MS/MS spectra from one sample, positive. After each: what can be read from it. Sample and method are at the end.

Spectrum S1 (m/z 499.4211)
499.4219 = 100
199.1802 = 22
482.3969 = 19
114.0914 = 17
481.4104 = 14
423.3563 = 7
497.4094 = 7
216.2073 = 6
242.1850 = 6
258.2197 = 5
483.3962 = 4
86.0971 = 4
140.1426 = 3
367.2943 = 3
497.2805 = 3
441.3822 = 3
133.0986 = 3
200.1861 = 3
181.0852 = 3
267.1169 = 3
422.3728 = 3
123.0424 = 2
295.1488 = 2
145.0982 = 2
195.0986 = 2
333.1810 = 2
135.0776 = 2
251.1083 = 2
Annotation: Precursor loses NH3 to 482.3969, H2O to 481.4104. Tentative formulas, best first: C27H55N4O4+ (score 0.81, explains 64%). If right, neutral C27H54N4O4, [M+H]+. Under C27H55N4O4+: main product ions: 482.3969 C27H52N3O4+, 481.4104 C27H53N4O3+, 441.3822 C24H49N4O3+, 216.2073 C11H26N3O+, 199.1802 C11H23N2O+, 145.0982 C6H13N2O2+, 135.0776 C4H11N2O3+, 133.0986 C5H13N2O2+, 114.0914 C6H12NO+, 86.0971 C5H12N+. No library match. RT = 244 s

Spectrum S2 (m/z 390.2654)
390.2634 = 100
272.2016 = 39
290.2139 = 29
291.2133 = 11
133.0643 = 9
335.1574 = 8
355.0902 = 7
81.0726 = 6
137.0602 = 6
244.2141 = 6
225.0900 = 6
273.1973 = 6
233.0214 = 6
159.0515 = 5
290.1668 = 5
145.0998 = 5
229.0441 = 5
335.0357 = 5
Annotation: Tentative composition C23H36NO4+. Estimated probability 0.55. RT = 265 s.
Annotated peaks: 390.2634 = C23H36NO4+ precursor; 290.2139 = C18H28NO2+; 290.1668 = C21H22O+•; 272.2016 = C18H26NO+; 133.0643 = C9H9O+

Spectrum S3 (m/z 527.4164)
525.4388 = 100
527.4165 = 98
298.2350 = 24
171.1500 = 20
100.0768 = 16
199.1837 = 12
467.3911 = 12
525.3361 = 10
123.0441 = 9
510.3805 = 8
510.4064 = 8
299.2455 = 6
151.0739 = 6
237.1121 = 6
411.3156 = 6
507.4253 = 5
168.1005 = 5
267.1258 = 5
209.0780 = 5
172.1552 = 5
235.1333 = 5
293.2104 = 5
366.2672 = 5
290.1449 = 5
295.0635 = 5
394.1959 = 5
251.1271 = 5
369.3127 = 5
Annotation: Tentative composition C28H55N4O5+. RT = 259 s

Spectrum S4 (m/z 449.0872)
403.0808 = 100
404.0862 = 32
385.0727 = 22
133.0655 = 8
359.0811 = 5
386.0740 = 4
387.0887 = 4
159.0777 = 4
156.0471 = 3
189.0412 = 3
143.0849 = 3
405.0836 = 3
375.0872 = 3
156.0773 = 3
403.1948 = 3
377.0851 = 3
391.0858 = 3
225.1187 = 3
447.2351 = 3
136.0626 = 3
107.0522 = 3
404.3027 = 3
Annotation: Tentative composition C24H17O9+. This scan alone may not settle the call. Estimated probability 0.77. RT = 243 s.
Annotated peaks: 403.0808 = C23H15O7+ (loss of CH2O2); 387.0887 = C23H15O6+ (loss of CH2O3); 385.0727 = C23H13O6+ (loss of CH2O2 + H2O); 133.0655 = C9H9O+

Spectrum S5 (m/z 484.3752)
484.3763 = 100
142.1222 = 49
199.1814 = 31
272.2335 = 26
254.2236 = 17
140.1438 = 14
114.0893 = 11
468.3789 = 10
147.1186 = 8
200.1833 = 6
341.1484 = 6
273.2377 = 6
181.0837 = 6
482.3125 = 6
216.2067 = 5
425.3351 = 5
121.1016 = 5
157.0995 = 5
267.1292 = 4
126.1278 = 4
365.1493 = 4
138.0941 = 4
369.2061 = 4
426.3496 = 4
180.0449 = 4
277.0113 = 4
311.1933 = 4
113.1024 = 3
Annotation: Small ions: 140.1438 C9H18N+, 126.1278 C8H16N+, 121.1016 C9H13+. Formula: undetermined. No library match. RT = 245 s

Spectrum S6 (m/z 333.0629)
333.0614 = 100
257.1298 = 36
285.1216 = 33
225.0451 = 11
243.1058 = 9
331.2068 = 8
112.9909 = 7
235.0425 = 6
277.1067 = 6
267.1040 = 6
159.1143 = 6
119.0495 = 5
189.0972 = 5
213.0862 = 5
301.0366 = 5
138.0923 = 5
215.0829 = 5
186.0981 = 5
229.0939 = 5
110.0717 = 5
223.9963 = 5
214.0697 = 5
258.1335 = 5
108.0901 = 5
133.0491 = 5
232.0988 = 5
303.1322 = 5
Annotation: Precursor loses CH4O to 301.0366. Small ions: 110.0717 C5H8N3+. Formula: undetermined. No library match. RT = 235 s

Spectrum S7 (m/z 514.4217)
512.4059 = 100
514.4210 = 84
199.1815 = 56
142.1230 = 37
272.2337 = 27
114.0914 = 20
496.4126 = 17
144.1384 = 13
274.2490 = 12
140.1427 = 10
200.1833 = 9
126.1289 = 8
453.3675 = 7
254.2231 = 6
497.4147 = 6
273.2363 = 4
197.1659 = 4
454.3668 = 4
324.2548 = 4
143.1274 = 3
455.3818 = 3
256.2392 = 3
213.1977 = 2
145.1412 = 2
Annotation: Tentative composition C28H56N3O5+. This scan alone may not settle the call. Estimated probability 0.75. RT = 264 s.
Annotated peaks: 514.4210 = C28H56N3O5+ precursor; 496.4126 = C28H54N3O4+ (loss of H2O); 274.2490 = C14H32N3O2+; 272.2337 = C14H30N3O2+; 254.2231 = C14H28N3O+; 199.1815 = C11H23N2O+; 197.1659 = C11H21N2O+; 144.1384 = C8H18NO+; 142.1230 = C8H16NO+; 126.1289 = C8H16N+; 114.0914 = C6H12NO+

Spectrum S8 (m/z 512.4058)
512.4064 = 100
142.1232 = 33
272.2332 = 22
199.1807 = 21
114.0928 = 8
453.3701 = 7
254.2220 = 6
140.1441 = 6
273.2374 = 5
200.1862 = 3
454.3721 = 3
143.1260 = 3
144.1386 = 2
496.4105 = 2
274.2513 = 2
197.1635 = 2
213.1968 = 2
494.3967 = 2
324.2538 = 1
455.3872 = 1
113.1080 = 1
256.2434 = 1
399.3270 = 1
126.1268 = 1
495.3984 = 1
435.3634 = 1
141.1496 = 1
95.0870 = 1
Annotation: Small ions: 142.1232 C8H16NO+, 140.1441 C9H18N+. Tentative formulas, best first: C28H54N3O5+ (score 0.49, explains 68%). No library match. RT = 266 s

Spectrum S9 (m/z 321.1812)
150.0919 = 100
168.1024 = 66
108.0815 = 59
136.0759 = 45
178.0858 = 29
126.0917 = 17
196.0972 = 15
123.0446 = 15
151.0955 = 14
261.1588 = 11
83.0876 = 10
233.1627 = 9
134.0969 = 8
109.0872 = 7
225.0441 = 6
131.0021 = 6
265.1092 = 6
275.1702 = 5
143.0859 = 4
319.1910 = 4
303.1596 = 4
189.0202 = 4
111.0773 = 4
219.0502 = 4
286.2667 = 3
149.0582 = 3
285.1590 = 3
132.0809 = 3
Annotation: Likely formula C17H24N2O4 ([M+H]+, ion C17H25N2O4+). Estimated probability 0.88. RT = 239 s.
Annotated peaks: 196.0972 = C10H14NO3+; 178.0858 = C10H12NO2+; 168.1024 = C9H14NO2+; 150.0919 = C9H12NO+; 143.0859 = C11H11+; 136.0759 = C8H10NO+; 134.0969 = C9H12N+; 126.0917 = C7H12NO+; 108.0815 = C7H10N+

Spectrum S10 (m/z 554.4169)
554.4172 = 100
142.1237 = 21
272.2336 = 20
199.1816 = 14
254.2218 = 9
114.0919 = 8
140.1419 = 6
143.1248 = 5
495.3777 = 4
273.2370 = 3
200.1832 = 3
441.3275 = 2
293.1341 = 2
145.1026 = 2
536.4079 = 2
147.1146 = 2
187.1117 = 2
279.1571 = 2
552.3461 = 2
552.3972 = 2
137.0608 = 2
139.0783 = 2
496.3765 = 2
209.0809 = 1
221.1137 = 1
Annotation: Small ions: 142.1237 C8H16NO+, 114.0919 C6H12NO+. Formula: undetermined. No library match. RT = 253 s

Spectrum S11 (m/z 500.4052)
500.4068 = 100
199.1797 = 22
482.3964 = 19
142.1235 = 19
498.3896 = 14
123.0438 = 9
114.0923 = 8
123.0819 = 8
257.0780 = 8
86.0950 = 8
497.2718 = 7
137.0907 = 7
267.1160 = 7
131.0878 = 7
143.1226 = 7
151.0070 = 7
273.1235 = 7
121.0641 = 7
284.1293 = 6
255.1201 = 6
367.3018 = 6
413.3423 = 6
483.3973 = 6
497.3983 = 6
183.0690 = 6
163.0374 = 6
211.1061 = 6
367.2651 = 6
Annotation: Precursor loses H2O to 482.3964. Small ions: 142.1235 C8H16NO+, 114.0923 C6H12NO+. Formula: undetermined. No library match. RT = 254 s

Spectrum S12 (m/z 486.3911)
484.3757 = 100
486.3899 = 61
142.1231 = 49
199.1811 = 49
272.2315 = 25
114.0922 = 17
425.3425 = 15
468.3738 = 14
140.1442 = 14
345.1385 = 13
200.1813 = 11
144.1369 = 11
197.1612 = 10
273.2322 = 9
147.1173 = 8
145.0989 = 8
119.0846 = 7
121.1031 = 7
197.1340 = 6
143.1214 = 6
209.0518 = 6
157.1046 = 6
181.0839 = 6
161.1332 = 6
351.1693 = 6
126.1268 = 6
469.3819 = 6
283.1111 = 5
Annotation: Small ions: 161.1332 C12H17+, 147.1173 C11H15+, 142.1231 C8H16NO+, 140.1442 C9H18N+, 114.0922 C6H12NO+. Formula: undetermined. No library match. RT = 244 s

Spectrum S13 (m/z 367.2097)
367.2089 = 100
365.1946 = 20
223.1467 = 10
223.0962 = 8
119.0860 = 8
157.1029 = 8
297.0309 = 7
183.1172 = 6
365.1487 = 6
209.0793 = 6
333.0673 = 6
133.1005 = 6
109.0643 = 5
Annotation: Tentative composition C18H32NaO6+. RT = 243 s

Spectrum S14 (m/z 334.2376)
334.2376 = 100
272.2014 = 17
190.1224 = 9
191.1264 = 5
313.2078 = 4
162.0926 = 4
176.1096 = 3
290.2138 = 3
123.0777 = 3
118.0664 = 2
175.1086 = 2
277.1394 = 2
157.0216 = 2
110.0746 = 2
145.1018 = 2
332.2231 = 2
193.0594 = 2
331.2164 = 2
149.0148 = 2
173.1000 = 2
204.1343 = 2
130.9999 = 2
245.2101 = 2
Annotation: Tentative composition C20H32NO3+. Estimated probability 0.74. RT = 254 s.
Annotated peaks: 334.2376 = C20H32NO3+ precursor; 290.2138 = C18H28NO2+ (loss of C2H4O); 272.2014 = C18H26NO+ (loss of C2H6O2); 190.1224 = C12H16NO+; 162.0926 = C10H12NO+; 145.1018 = C11H13+; 118.0664 = C8H8N+

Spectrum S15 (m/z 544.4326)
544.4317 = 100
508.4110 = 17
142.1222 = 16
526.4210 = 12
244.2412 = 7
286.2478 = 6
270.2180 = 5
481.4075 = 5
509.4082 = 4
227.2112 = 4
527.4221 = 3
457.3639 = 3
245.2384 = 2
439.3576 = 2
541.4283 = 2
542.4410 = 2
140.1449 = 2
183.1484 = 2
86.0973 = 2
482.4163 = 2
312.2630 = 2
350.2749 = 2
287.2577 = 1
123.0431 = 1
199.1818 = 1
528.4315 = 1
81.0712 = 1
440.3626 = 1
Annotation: Precursor loses 2 H2O to 508.4110. Small ions: 86.0973 C5H12N+. Formula: undetermined. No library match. RT = 251 s

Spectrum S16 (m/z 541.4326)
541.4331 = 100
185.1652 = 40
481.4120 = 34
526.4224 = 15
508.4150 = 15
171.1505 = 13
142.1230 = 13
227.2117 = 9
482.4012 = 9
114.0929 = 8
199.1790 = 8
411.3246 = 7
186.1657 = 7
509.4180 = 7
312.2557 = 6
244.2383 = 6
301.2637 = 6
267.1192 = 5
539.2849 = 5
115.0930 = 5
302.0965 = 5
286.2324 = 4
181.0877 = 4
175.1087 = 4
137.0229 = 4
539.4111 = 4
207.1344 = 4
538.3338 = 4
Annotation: Precursor loses C2H4O2 to 481.4120. Small ions: 171.1505 C9H19N2O+. Formula: undetermined. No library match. RT = 254 s

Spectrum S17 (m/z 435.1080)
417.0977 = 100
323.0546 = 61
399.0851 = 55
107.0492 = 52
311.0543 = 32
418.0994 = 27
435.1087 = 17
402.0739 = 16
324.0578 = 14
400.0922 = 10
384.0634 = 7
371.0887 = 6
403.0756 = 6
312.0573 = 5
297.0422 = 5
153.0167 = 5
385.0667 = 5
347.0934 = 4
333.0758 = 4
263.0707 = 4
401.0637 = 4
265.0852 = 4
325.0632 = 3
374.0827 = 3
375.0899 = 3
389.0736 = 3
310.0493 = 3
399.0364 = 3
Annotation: Likely formula C24H18O8 ([M+H]+, ion C24H19O8+). This scan alone may not settle the call. Estimated probability 0.76. RT = 242 s.
Annotated peaks: 435.1087 = C24H19O8+ precursor; 417.0977 = C24H17O7+ (loss of H2O); 402.0739 = C23H14O7+•; 347.0934 = C21H15O5+ (loss of C3H4O3); 333.0758 = C20H13O5+; 323.0546 = C18H11O6+; 263.0707 = C17H11O3+; 107.0492 = C7H7O+

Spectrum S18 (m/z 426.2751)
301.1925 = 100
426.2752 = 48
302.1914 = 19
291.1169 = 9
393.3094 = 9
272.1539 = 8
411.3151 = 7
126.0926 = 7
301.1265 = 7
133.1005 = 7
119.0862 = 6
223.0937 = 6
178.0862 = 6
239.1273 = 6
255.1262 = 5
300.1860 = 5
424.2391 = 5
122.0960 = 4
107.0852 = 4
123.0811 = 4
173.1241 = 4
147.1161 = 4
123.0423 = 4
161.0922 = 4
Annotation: Small ions: 119.0862 C9H11+. Tentative formulas, best first: C25H36N3O3+ (score 0.19, explains 56%). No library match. RT = 262 s

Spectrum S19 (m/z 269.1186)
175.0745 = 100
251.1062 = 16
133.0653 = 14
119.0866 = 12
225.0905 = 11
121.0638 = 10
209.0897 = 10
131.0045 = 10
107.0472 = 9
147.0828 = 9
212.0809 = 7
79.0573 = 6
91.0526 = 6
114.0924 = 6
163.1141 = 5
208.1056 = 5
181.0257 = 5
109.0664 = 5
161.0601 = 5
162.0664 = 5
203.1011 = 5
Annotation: Ion formula C17H17O3+; adduct and structure open. This scan alone may not settle the call. RT = 258 s

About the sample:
Organism: Ceratotherium simum simum
Instrument: maXis
Study design: Untargeted metabolomics of fecal extracts from southern white rhinoceros sampled as numbered animals and wells.
Extract: methanol
Material: feces
Method: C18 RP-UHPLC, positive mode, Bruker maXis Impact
Project: SD Zoo - TheWilds - Maxis
Accession: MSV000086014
